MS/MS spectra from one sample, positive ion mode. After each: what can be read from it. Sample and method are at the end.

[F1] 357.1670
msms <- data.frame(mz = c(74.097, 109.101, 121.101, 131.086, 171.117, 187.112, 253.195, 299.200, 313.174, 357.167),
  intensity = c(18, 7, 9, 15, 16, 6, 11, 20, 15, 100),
  ion = c(NA, "C8H13+", NA, NA, "C13H15+", "C13H15O+", NA, NA, NA, "precursor"))
Call: Best ion formula, uncertain: C19H26NaO5+. tR 4.9 min.

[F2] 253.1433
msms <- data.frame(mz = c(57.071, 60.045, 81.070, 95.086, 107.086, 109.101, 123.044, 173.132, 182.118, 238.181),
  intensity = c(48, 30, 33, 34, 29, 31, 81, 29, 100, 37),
  ion = c("C4H9+", NA, "C6H9+", "C7H11+", "C8H11+", "C8H13+", "C7H7O2+", "C13H17+ (loss of CH4O4)", NA, NA))
Call: C14H21O4+; most likely C14H20O4 as [M+H]+. No structure assigned. tR 5.0 min.

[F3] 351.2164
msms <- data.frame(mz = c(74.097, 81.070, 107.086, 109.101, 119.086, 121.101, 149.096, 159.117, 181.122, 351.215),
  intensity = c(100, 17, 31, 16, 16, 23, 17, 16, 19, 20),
  ion = c(NA, "C6H9+", "C8H11+", "C8H13+", "C9H11+", NA, "C10H13O+", NA, "C11H17O2+", "precursor"))
Call: C20H31O5+; most likely C20H30O5 as [M+H]+. No structure assigned. tR 5.0 min.

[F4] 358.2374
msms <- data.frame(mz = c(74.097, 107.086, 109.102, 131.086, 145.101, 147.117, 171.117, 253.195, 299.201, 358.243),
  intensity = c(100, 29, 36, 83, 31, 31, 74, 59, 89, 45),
  ion = c("C4H12N+", "C8H11+", "C8H13+", NA, NA, NA, "C13H15+", "C19H25+", "C20H27O2+ (loss of C2H5NO)", NA))
Call: C22H32NO3+; most likely C22H31NO3 as [M+H]+. No structure assigned. tR 5.1 min.

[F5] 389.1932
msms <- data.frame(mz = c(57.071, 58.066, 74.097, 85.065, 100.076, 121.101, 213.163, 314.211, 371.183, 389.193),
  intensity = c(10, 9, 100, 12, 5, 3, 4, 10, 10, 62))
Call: C20H30NaO6+; most likely C20H30O6 as [M+Na]+. No structure assigned. Much of the strong signal is not assigned to this ion. tR 5.3 min.

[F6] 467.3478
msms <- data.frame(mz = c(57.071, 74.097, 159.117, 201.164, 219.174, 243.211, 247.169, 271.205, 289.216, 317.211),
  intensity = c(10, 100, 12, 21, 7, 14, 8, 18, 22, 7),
  ion = c("C4H9+", "C4H12N+", NA, "C15H21+", "C15H23O+", "C18H27+", "C16H23O2+", NA, "C19H29O2+", NA))
Call: Best ion formula, uncertain: C26H47N2O5+. This ion alone may not settle the call. tR 5.2 min.

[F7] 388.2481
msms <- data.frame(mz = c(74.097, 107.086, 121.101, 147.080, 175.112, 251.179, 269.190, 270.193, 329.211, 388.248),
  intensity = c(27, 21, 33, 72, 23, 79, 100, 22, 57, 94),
  ion = c("C4H12N+", "C8H11+", NA, "C10H11O+", "C12H15O+", "C19H23+", "C19H25O+", NA, "C21H29O3+ (loss of C2H5NO)", "precursor"))
Call: Best ion formula, uncertain: C23H34NO4+. tR 5.1 min.

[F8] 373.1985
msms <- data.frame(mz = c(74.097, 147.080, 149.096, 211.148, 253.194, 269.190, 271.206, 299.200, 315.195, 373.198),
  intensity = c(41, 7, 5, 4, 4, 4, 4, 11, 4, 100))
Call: C20H30NaO5+; most likely C20H30O5 as [M+Na]+. No structure assigned. tR 5.0 min.

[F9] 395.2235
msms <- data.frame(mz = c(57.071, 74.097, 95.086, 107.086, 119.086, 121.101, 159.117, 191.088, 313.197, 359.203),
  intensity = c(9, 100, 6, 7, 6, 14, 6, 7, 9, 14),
  ion = c("C4H9+", "C4H12N+", "C7H11+", "C8H11+", "C9H11+", NA, NA, NA, "C12H29N2O7+ (loss of C2H2N4)", NA))
Call: Best ion formula, uncertain: C14H31N6O7+. This ion alone may not settle the call. tR 4.9 min.

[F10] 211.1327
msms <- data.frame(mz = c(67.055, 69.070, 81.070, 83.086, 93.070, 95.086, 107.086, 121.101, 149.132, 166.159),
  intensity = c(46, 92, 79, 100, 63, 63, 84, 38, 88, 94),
  ion = c("C5H7+", "C5H9+", "C6H9+", "C6H11+", "C7H9+", "C7H11+", "C8H11+", NA, "C11H17+ (loss of CH2O3)", NA))
Call: C12H19O3+; most likely C12H18O3 as [M+H]+. No structure assigned. tR 4.7 min.

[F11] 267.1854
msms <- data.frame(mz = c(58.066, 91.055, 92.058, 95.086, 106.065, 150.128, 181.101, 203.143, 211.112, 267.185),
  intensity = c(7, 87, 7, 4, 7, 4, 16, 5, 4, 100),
  ion = c("C3H8N+", "C7H7+", NA, "C7H11+", "C7H8N+", "C10H16N+", "C14H13+ (loss of C4H10N2)", NA, NA, "precursor"))
Call: C18H23N2+; most likely C18H22N2 as [M+H]+. No structure assigned. Class: Benzene and substituted derivatives. tR 4.9 min.

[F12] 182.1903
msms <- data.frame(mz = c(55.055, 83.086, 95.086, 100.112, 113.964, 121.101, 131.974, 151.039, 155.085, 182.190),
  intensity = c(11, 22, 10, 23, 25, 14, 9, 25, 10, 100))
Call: Best ion formula, uncertain: C12H24N+. tR 4.8 min.

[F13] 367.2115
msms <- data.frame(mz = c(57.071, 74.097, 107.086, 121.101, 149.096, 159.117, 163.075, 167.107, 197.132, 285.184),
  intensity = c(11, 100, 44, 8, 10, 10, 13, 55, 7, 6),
  ion = c("C4H9+", NA, "C8H11+", NA, "C10H13O+", NA, "C10H11O2+", "C10H15O2+", "C15H17+", "C19H25O2+ (loss of CH6O4)"))
Call: C20H31O6+; most likely C20H30O6 as [M+H]+. No structure assigned. tR 5.3 min.

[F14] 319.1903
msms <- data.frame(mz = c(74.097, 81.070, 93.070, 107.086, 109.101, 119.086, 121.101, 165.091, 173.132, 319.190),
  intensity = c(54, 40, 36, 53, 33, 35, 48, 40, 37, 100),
  ion = c(NA, "C6H9+", "C7H9+", "C8H11+", "C8H13+", "C9H11+", NA, "C10H13O2+", "C13H17+", "precursor"))
Call: The ion is C19H27O4+. tR 5.0 min.

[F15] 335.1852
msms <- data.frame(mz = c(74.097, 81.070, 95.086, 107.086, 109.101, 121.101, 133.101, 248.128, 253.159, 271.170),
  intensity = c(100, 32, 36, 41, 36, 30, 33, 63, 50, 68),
  ion = c(NA, "C6H9+", "C7H11+", "C8H11+", "C8H13+", NA, NA, NA, "C18H21O+ (loss of CH6O4)", "C18H23O2+ (loss of CH2O2 + H2O)"))
Call: C19H27O5+; most likely C19H26O5 as [M+H]+. No structure assigned. tR 4.9 min.

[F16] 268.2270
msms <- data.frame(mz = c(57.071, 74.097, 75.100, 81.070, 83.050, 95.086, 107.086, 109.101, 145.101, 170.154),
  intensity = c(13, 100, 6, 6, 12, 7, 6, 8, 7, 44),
  ion = c("C4H9+", NA, NA, "C6H9+", "C5H7O+", "C7H11+", "C8H11+", "C8H13+", NA, "C10H20NO+ (loss of C6H10O)"))
Call: Best ion formula, uncertain: C16H30NO2+. tR 5.1 min.

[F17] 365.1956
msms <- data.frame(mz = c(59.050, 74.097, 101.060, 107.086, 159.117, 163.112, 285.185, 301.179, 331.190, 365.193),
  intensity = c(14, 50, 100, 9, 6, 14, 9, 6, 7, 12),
  ion = c("C3H7O+", NA, "C5H9O2+", "C8H11+", NA, "C11H15O+", "C19H25O2+ (loss of CH4O4)", NA, NA, "precursor"))
Call: C20H29O6+; most likely C20H28O6 as [M+H]+. No structure assigned. tR 4.8 min.

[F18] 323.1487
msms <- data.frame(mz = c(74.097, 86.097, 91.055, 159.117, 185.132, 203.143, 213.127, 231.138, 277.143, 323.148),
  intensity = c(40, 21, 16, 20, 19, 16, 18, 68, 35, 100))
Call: Losses from the precursor: CH2O2 to 277.143. Fragments with one fitting formula: 91.055 C7H7+, 86.097 C5H12N+, 74.097 C4H12N+. Often a marker: 91.055 (benzyl or tropylium), 86.097 (leucine or isoleucine immonium); isomers are possible. tR 4.8 min.

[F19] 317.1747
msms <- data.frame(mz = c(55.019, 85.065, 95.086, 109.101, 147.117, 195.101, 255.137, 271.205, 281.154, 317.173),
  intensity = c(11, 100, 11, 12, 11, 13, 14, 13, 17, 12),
  ion = c("C3H3O+", "C5H9O+", "C7H11+", "C8H13+", NA, NA, NA, NA, "C19H21O2+ (loss of 2 H2O)", "precursor"))
Call: C19H25O4+; most likely C19H24O4 as [M+H]+. No structure assigned. tR 5.3 min.

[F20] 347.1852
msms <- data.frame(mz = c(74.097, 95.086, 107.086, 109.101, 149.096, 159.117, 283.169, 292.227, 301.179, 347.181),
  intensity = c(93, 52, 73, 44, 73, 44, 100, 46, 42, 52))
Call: Losses from the precursor: CH2O2 to 301.179, CH2O2 + H2O to 283.169. Fragments with one fitting formula: 149.096 C10H13O+, 109.101 C8H13+, 107.086 C8H11+, 95.086 C7H11+, 74.097 C4H12N+. tR 5.0 min.

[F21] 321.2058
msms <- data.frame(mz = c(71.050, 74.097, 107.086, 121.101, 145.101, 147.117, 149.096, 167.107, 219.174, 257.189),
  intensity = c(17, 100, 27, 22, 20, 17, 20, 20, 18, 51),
  ion = c("C4H7O+", NA, "C8H11+", NA, NA, NA, "C10H13O+", "C10H15O2+", "C15H23O+", "C18H25O+ (loss of CH2O2 + H2O)"))
Call: C19H29O4+; most likely C19H28O4 as [M+H]+. No structure assigned. tR 5.3 min.
Ranked candidates for C19H28O4 [M+H]+: CC1(C(=O)O)CCCC2(C)C3CCC4(O)CC3(CCC12)CC4=O (10%); 3-HYDROXY-4-(SUCCIN-2-YL)-CARYOLANE delta-LACTONE, CC12CCC3C(CC3(C)C)C3(C1)OC(=O)CC(C(=O)O)C3CC2 (3%); CC1(C(=O)O)CCCC2(C)C3CCC4CC3(CCC12)CC(=O)O4 (3%); other (84%)

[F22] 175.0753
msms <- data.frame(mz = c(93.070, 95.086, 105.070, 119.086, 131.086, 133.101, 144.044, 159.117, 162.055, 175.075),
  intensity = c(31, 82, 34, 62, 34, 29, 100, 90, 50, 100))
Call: Best ion formula, uncertain: C11H11O2+. tR 4.9 min.

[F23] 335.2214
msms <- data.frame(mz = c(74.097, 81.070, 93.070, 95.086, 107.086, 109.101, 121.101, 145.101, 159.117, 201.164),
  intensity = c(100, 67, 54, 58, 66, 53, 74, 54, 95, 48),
  ion = c(NA, "C6H9+", "C7H9+", "C7H11+", "C8H11+", "C8H13+", NA, NA, NA, "C15H21+"))
Call: C20H31O4+; most likely C20H30O4 as [M+H]+. No structure assigned. tR 5.3 min.

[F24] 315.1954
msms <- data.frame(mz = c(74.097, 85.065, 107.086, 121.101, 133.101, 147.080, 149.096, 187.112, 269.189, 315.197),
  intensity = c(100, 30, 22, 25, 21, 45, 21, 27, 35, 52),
  ion = c(NA, "C5H9O+", "C8H11+", NA, NA, "C10H11O+", "C10H13O+", "C13H15O+", NA, "precursor"))
Call: The ion is C20H27O3+. tR 5.0 min.

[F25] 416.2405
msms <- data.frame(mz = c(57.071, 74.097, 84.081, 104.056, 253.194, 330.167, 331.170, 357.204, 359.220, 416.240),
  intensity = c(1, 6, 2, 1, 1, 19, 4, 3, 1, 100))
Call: Best ion formula, uncertain: C22H35NNaO5+. tR 5.2 min.

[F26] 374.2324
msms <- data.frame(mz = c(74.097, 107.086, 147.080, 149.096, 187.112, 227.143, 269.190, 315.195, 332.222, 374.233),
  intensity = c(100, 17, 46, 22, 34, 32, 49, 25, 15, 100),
  ion = c("C4H12N+", "C8H11+", "C10H11O+", "C10H13O+", "C13H15O+", "C16H19O+", "C19H25O+", "C20H27O3+ (loss of C2H5NO)", "C20H30NO3+ (loss of C2H2O)", "precursor"))
Call: Best ion formula, uncertain: C22H32NO4+. tR 5.1 min.

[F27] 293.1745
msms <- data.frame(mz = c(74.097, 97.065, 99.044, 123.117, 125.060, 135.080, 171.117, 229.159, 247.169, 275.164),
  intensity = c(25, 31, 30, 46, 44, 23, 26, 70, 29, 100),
  ion = c(NA, "C6H9O+", "C5H7O2+", "C9H15+", "C7H9O2+", "C9H11O+", "C13H15+", "C16H21O+ (loss of CH2O2 + H2O)", "C16H23O2+ (loss of CH2O2)", "C17H23O3+ (loss of H2O)"))
Call: C17H25O4+; most likely C17H24O4 as [M+H]+. No structure assigned. tR 4.8 min.

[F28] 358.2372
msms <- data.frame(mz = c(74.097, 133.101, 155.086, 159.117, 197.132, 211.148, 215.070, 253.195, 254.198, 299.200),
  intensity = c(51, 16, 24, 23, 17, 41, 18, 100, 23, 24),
  ion = c("C4H12N+", NA, "C12H11+", NA, "C15H17+", "C16H19+", "C13H11O3+", "C19H25+", NA, "C20H27O2+ (loss of C2H5NO)"))
Call: C22H32NO3+; most likely C22H31NO3 as [M+H]+. No structure assigned. Class: Prenol lipids. tR 4.7 min.
Ranked candidates for C22H31NO3 [M+H]+: CC(=O)NC1CC2C(C)(C(=O)O)CCCC2(C)c2ccc(C(C)C)cc21 (in silico) (12%); other (88%)

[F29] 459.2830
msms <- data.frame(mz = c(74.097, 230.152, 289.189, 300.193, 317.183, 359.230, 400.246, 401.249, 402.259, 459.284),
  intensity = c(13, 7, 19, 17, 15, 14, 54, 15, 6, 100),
  ion = c("C4H12N+", "C13H21NNaO+", "C15H26N2NaO2+", "C17H27NNaO2+", "C16H26N2NaO3+", "C19H32N2NaO3+", "C22H35NNaO4+ (loss of C2H5NO)", NA, NA, "precursor"))
Call: C24H40N2NaO5+; most likely C24H40N2O5 as [M+Na]+. No structure assigned. tR 5.1 min.

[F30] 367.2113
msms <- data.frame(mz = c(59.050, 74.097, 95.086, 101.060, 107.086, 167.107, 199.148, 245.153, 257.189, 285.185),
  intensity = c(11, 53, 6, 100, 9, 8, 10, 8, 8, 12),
  ion = c("C3H7O+", NA, "C7H11+", "C5H9O2+", "C8H11+", "C10H15O2+", "C15H19+", "C16H21O2+", "C18H25O+", "C19H25O2+ (loss of CH6O4)"))
Call: C20H31O6+; most likely C20H30O6 as [M+H]+. No structure assigned. tR 4.8 min.
Ranked candidates for C20H30O6 [M+H]+: CC1(C(=O)O)CCCC2(C)C1C(C(=O)O)C13CC(CO)C(O)(CCC21)C3 (4%); CC1(C(=O)O)CCCC2(C)C1CCC13CC(CCC12O)C(O)(CO)C3=O (3%); CC1(C(=O)O)CCCC2(C)C1CCC13CC(CC(O)C12)C(O)(CO)C3=O (3%); other (90%)

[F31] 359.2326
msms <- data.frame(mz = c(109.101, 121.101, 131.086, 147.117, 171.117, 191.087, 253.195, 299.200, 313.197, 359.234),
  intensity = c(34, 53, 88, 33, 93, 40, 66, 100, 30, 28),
  ion = c("C8H13+", NA, NA, NA, "C13H15+", NA, "C19H25+", "C20H27O2+ (loss of CH4N2O)", NA, "precursor"))
Call: Best ion formula, uncertain: C21H31N2O3+. This ion alone may not settle the call. tR 4.9 min.

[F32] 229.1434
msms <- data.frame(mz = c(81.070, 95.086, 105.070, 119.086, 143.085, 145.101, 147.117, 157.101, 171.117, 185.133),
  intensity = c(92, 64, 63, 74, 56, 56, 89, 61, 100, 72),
  ion = c("C6H9+", "C7H11+", "C8H9+", "C9H11+", "C11H11+ (loss of CH10O4)", NA, NA, "C12H13+ (loss of H8O4)", NA, NA))
Call: Best ion formula, uncertain: C12H21O4+. tR 4.9 min.

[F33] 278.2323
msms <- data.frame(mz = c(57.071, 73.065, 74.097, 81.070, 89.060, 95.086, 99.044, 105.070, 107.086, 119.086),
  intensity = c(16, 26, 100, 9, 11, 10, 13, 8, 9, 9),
  ion = c("C4H9+", "C4H9O+", "C4H12N+", "C6H9+", NA, "C7H11+", "C5H7O2+", "C8H9+", "C8H11+", "C9H11+"))
Call: Best ion formula, uncertain: C14H32NO4+. A better scan would help confirm this. tR 4.7 min.
Ranked candidates for C14H28O4 [M+NH4]+: undecyl 2,3-dihydroxypropanoate, CCCCCCCCCCCOC(=O)C(O)CO (8%); dodecyl 2,2-dihydroxyacetate, CCCCCCCCCCCCOC(=O)C(O)O (3%); other (89%)

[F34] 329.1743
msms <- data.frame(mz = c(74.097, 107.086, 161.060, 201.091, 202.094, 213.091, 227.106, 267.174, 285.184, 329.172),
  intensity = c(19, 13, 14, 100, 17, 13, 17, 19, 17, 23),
  ion = c(NA, "C8H11+", "C10H9O2+", "C13H13O2+", NA, "C14H13O2+", "C15H15O2+", "C19H23O+ (loss of CH2O3)", NA, "precursor"))
Call: C20H25O4+; most likely C20H24O4 as [M+H]+. No structure assigned. tR 4.8 min.

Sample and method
Source given for the study: environmental samples
MS platform: Q Exactive HF
Preparation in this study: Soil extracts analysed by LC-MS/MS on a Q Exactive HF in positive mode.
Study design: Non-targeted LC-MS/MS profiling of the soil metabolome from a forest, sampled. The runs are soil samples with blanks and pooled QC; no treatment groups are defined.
Material: forest soil
Setting: forest
Method: positive mode LC-MS/MS, Q Exactive HF
Project: Tuebingen Forest Soil Meta-Metabolome
